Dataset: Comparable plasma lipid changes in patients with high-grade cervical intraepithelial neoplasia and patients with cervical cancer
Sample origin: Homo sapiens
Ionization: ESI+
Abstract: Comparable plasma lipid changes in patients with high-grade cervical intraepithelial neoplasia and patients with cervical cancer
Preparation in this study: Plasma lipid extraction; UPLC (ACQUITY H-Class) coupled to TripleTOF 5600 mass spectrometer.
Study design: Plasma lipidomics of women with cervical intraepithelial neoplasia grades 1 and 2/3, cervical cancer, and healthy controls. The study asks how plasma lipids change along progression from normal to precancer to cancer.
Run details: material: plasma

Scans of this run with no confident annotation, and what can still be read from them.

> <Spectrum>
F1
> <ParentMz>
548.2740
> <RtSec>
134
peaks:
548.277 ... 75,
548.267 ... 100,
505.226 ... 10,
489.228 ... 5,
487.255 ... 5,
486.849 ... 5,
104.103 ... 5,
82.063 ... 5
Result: Ion formula probably C27H44NNaO7P+. This ion alone may not settle the call.

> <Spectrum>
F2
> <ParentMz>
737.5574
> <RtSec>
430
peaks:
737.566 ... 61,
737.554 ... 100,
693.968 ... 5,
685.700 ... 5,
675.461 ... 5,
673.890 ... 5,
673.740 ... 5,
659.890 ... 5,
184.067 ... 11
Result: Ion formula probably C42H78N2O6P+.

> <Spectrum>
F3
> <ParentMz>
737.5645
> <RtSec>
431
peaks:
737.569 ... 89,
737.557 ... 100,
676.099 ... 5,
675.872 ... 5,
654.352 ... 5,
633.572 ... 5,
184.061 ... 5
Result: Ion formula probably C42H78N2O6P+. A better scan would help confirm this.
